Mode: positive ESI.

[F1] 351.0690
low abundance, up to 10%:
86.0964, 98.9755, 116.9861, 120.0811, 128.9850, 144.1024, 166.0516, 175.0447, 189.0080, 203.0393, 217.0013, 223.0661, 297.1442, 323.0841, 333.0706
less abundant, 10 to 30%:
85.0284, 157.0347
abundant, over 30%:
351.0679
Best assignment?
By mass alone: 144.1024 C7H14NO2+, 120.0811 C8H10N+, 86.0964 C5H12N+, 85.0284 C4H5O2+. Commonly read as 120.0811 (phenylalanine immonium), 86.0964 (leucine or isoleucine immonium), though other structures fit. Retention time: 0.4 min.

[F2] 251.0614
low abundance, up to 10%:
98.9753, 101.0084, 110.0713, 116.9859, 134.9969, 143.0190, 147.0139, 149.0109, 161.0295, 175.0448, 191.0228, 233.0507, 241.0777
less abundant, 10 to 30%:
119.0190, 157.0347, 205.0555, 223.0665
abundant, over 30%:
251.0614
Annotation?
Mass differences fit H2O to 233.0507, CO to 223.0665, CH2O2 to 205.0555, C5H8O4 to 119.0190. By mass alone: 110.0713 C5H8N3+. Commonly read as 110.0713 (histidine immonium), though other structures fit. Retention time: 0.4 min.

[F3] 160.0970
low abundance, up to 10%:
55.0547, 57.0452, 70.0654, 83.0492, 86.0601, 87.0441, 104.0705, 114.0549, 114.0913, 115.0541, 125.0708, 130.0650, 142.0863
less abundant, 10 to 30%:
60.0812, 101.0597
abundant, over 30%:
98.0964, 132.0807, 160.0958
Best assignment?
Likely C2:0 N-Acyl 5-aminovaleric acid, CC(=O)NCCCCC(=O)O (C7H13NO3, [M+H]+). Likely class: Fatty Acyls. Confidence 0.89. Retention time: 0.5 min.
Chance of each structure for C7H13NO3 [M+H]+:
- C2:0 N-Acyl 5-aminovaleric acid, CC(=O)NCCCCC(=O)O 0.89
- something else 0.11
Annotated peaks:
- 55.0547: C4H7+
- 60.0812: C3H10N+
- 70.0654: C4H8N+ (C3H6O3 lost)
- 83.0492: C5H7O+ (C2H7NO2 lost)
- 86.0601: C4H8NO+ (*CCNC(C)=O)
- 87.0441: C4H7O2+ (*CCCC(=O)O)
- 98.0964: C6H12N+ (CH2O3 lost)
- 101.0597: C5H9O2+ (*CCCCC(=O)O)
- 104.0705: C4H10NO2+ (C3H4O lost)
- 114.0549: C5H8NO2+ (C2H6O lost)
- 114.0913: C6H12NO+ (CH2O2 lost)
- 142.0863: C7H12NO2+ (H2O lost)
- 160.0958: C7H14NO3+ (precursor)

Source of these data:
Source given for the study: environmental samples
Acquired on: Q Exactive
Study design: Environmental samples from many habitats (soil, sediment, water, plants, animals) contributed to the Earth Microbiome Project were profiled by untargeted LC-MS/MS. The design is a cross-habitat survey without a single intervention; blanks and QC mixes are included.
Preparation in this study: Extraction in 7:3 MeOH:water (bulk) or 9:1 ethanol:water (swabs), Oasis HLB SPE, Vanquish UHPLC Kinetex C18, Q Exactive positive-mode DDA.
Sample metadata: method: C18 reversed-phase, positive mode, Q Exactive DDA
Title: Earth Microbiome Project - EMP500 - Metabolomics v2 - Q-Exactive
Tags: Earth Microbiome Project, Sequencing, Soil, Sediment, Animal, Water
